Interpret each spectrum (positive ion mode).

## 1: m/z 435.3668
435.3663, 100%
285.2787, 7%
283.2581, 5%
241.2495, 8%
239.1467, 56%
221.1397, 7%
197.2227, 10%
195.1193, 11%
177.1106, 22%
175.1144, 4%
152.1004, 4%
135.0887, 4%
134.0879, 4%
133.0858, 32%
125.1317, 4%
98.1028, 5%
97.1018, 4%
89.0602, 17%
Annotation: C24H51O6+; most likely C24H50O6 as [M+H]+. No structure assigned. This scan alone may not settle the call. Retention time: 435 s.
Structure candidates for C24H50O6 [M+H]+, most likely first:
0.34 CCCCCCCCCCCCCCOCCOCCOCCOCCOCCO
0.10 CCCCCCCCOCCOCCOCCOCCOCCOCCCCCC
0.03 CCCCCCCOCCOCCOCCOCCOCCOCCCCCCC
0.53 other
Peak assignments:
97.1018 C7H13+
125.1317 C9H17+
285.2787 C18H37O2+
435.3663 precursor

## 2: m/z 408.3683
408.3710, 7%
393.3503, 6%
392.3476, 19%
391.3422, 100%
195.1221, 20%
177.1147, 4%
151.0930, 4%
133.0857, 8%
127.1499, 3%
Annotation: C22H50NO5+; most likely C22H46O5 as [M+NH4]+. No structure assigned. This scan alone may not settle the call. Retention time: 438 s.
Structure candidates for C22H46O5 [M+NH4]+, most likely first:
0.33 2-[2-[2-(2-tetradecoxyethoxy)ethoxy]ethoxy]ethanol, CCCCCCCCCCCCCCOCCOCCOCCOCCO
0.67 other
Peak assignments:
195.1221 C8H19O5+
391.3422 C22H47O5+ (NH3 lost)
408.3710 precursor

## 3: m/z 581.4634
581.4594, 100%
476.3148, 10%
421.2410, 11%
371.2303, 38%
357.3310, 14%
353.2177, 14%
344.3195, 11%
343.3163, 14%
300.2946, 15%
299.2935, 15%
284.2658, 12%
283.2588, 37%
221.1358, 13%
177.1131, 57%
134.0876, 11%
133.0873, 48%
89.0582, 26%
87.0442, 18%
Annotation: Best ion formula, uncertain: C31H65O9+. This scan alone may not settle the call. Retention time: 450 s.

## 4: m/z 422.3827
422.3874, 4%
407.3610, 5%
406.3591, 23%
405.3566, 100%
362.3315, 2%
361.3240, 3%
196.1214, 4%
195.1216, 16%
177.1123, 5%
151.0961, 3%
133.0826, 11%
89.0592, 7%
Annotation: [M+NH4]+ of C23H48O5; a weak lead is 2-[2-[2-(2-pentadecoxyethoxy)ethoxy]ethoxy]ethanol, CCCCCCCCCCCCCCCOCCOCCOCCOCCO or something close to it. Likely class: Organooxygen compounds. Retention time: 455 s.
Structure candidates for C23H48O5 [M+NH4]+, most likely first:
0.65 2-[2-[2-(2-pentadecoxyethoxy)ethoxy]ethoxy]ethanol, CCCCCCCCCCCCCCCOCCOCCOCCOCCO
0.35 other
Peak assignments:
195.1216 C8H19O5+
405.3566 C23H49O5+ (NH3 lost)
422.3874 precursor

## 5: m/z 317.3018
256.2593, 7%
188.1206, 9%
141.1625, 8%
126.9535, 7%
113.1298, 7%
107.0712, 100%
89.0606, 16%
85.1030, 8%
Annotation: Small ions: 141.1625 C10H21+, 89.0606 C4H9O2+. No confident formula. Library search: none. Retention time: 456 s.

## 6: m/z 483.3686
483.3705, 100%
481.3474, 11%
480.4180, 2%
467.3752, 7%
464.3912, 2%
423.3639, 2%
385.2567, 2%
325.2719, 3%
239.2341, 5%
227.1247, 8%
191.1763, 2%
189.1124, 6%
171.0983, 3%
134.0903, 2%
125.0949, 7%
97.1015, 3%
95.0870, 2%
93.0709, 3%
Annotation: Best ion formula, uncertain: C28H51O6+. May be an in-source fragment. Retention time: 460 s.

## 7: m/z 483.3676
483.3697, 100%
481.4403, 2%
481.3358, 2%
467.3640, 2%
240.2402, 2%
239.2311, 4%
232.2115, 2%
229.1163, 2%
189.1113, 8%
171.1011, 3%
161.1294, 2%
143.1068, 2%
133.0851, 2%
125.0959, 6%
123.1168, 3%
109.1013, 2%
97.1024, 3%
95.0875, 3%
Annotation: Best ion formula, uncertain: C28H51O6+. May be an in-source fragment. Retention time: 461 s.

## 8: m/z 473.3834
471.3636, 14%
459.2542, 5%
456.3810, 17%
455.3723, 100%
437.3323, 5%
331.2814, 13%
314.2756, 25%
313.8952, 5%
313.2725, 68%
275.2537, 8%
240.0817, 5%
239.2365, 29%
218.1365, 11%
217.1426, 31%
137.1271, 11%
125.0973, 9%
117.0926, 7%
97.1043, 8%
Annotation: Best ion formula, uncertain: C27H53O6+. This scan alone may not settle the call. Retention time: 464 s.
Peak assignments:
217.1426 C11H21O4+
239.2365 C16H31O+
313.2725 C19H37O3+
331.2814 C19H39O4+
455.3723 C27H51O5+ (H2O lost)

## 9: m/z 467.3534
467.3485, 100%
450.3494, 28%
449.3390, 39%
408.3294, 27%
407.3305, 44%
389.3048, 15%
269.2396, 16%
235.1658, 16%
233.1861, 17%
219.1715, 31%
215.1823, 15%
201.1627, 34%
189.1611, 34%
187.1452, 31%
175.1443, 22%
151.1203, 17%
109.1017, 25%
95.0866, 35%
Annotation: Best ion formula, uncertain: C31H47O3+. Some main peaks are unassigned, so the spectrum may be mixed. Retention time: 467 s.

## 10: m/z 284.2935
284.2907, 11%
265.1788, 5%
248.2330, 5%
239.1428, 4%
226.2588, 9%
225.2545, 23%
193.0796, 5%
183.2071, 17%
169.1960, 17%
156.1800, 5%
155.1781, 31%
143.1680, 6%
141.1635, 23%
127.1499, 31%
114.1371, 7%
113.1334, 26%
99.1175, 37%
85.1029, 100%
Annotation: The ion is C18H38NO+. This scan alone may not settle the call. Some main peaks are unassigned, so the spectrum may be mixed. Retention time: 473 s.

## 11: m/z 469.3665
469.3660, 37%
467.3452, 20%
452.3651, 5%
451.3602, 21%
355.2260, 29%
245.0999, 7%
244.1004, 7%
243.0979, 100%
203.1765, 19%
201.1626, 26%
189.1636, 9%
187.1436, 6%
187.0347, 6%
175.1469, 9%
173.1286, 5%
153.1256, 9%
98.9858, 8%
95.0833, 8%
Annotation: Best ion formula, uncertain: C31H49O3+. Some main peaks are unassigned, so the spectrum may be mixed. Retention time: 474 s.

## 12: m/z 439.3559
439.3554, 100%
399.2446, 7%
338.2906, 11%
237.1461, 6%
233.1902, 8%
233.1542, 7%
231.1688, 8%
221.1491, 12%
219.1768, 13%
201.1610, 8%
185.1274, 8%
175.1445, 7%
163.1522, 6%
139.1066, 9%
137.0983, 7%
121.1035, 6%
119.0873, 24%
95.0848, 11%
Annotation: The ion is C30H47O2+. This scan alone may not settle the call. Retention time: 487 s.

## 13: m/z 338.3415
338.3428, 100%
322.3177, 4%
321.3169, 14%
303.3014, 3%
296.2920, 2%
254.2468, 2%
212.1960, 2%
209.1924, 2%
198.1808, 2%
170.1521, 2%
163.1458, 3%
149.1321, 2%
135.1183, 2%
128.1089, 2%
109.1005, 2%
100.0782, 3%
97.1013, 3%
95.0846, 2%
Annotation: Probably FA 22:1 amide, C22H43NO, as [M+H]+. Retention time: 497 s.

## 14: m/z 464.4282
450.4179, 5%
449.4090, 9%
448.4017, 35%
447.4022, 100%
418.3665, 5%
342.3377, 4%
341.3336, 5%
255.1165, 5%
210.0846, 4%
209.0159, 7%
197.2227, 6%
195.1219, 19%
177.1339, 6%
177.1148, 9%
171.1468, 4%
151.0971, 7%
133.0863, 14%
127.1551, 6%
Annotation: Best ion formula, uncertain: C26H58NO5+. This scan alone may not settle the call. Retention time: 504 s.
Peak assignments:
151.0971 C6H15O4+
195.1219 C8H19O5+
447.4022 C26H55O5+ (NH3 lost)
448.4017 C25H54NO5+ (CH4 lost)

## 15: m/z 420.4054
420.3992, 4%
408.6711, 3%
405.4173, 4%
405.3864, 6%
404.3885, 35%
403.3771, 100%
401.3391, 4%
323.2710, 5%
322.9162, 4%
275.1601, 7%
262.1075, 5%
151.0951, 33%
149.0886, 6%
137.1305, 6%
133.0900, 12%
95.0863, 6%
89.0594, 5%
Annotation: C24H54NO4+; most likely C24H50O4 as [M+NH4]+. No structure assigned. Retention time: 505 s.
Structure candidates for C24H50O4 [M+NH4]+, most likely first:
0.44 2-[2-(2-octadecoxyethoxy)ethoxy]ethanol, CCCCCCCCCCCCCCCCCCOCCOCCOCCO
0.56 other
Peak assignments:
95.0863 C7H11+
151.0951 C6H15O4+
403.3771 C24H51O4+ (NH3 lost)

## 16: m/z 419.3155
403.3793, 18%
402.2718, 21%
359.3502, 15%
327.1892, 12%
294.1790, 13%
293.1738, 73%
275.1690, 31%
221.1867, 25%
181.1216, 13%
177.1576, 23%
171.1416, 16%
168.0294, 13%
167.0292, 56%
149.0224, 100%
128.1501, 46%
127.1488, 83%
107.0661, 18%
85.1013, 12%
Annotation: The ion is C26H43O4+. This scan alone may not settle the call. Some main peaks are unassigned, so the spectrum may be mixed. Retention time: 510 s.

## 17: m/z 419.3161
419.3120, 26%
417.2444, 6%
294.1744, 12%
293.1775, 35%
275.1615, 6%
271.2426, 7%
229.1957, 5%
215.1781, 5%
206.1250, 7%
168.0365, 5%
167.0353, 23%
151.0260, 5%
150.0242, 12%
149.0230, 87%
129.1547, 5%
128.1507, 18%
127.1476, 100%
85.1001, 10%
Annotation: C26H43O4+; most likely C26H42O4 as [M+H]+. No structure assigned. Likely class: Benzene and substituted derivatives. This scan alone may not settle the call. Retention time: 512 s.
Structure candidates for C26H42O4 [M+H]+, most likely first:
0.30 Diisononyl phthalate, CC(C)CCCCCCOC(=O)c1ccccc1C(=O)OCCCCCCC(C)C
0.10 bis(4,6-dimethylheptan-2-yl) benzene-1,2-dicarboxylate, CC(C)CC(C)CC(C)OC(=O)c1ccccc1C(=O)OC(C)CC(C)CC(C)C
0.10 Di(2,6-dimethyl-4-heptyl) phthalate, CC(C)CC(CC(C)C)OC(=O)c1ccccc1C(=O)OC(CC(C)C)CC(C)C
0.05 Di(2-nonyl) phthalate, CCCCCCCC(C)OC(=O)c1ccccc1C(=O)OC(C)CCCCCCC
0.04 Bis(3,5,5-trimethylhexyl) phthalate, CC(CCOC(=O)c1ccccc1C(=O)OCCC(C)CC(C)(C)C)CC(C)(C)C
0.41 other
Peak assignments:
85.1001 C6H13+
127.1476 C9H19+
149.0230 C8H5O3+
215.1781 C16H23+
229.1957 C17H25+
271.2426 C20H31+
419.3120 precursor

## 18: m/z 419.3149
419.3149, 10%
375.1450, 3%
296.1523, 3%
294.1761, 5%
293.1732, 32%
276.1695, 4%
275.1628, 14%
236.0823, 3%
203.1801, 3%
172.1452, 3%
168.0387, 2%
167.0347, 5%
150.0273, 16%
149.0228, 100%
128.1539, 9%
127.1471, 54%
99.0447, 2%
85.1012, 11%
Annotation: [M+H]+ of C26H42O4; probably Diisononyl phthalate, CC(C)CCCCCCOC(=O)c1ccccc1C(=O)OCCCCCCC(C)C or a near isomer. Retention time: 515 s.
Structure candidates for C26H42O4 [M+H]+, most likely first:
0.72 Diisononyl phthalate, CC(C)CCCCCCOC(=O)c1ccccc1C(=O)OCCCCCCC(C)C
0.08 Bis(3,5,5-trimethylhexyl) phthalate, CC(CCOC(=O)c1ccccc1C(=O)OCCC(C)CC(C)(C)C)CC(C)(C)C
0.20 other
Peak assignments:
85.1012 C6H13+
127.1471 C9H19+
149.0228 C8H5O3+
167.0347 C8H7O4+
275.1628 C17H23O3+
293.1732 C17H25O4+
419.3149 precursor

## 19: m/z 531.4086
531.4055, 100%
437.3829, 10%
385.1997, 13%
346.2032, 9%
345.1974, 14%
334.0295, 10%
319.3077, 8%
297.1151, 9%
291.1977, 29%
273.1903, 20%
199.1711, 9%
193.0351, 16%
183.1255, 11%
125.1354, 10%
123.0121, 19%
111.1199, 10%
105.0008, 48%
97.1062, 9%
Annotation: C30H59O5S+; most likely C30H58O5S as [M+H]+. No structure assigned. Retention time: 535 s.

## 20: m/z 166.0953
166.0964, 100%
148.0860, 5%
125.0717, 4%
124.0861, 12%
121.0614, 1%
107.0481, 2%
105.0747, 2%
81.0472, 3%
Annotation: C6H13N3NaO+; most likely C6H13N3O as [M+Na]+. No structure assigned. This scan alone may not settle the call. Retention time: 550 s.
Peak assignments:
124.0861 C6H10N3+ (H3NaO lost)
125.0717 C6H9N2O+ (H4NNa lost)
166.0964 precursor

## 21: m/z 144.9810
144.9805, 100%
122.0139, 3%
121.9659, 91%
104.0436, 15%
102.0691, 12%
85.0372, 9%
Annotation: Best ion formula, uncertain: C2H7ClO3P+. This scan alone may not settle the call. Some main peaks are unassigned, so the spectrum may be mixed. Retention time: 551 s.

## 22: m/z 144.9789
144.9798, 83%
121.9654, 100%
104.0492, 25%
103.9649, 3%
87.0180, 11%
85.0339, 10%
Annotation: Likely inorganic or metal-containing ion. Retention time: 567 s.

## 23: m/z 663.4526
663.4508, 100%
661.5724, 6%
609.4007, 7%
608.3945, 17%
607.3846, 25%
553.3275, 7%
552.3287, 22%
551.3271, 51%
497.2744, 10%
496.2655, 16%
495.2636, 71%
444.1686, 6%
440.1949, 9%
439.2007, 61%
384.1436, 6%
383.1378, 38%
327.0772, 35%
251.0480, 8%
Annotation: [M+H]+ of C42H63O4P, probably Tris(2,4-di-tert-butylphenyl)phosphate, CC(C)(C)c1ccc(OP(=O)(Oc2ccc(C(C)(C)C)cc2C(C)(C)C)Oc2ccc(C(C)(C)C)cc2C(C)(C)C)c(C(C)(C)C)c1. Likely class: Organic phosphoric acids and derivatives. Retention time: 590 s.
Structure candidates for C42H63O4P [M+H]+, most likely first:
0.80 Tris(2,4-di-tert-butylphenyl)phosphate, CC(C)(C)c1ccc(OP(=O)(Oc2ccc(C(C)(C)C)cc2C(C)(C)C)Oc2ccc(C(C)(C)C)cc2C(C)(C)C)c(C(C)(C)C)c1
0.20 other
Peak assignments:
327.0772 C18H16O4P+
383.1378 C22H24O4P+
439.2007 C26H32O4P+
495.2636 C30H40O4P+
551.3271 C34H48O4P+
608.3945 C38H57O4P+•
663.4508 precursor

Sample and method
Organism: Homo sapiens
Instrument: maXis
Preparation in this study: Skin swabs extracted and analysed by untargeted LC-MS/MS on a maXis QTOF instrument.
Sample: material: skin swab; clinical group: healthy
Title: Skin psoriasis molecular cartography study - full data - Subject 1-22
Tags: Skin, Psoriasis
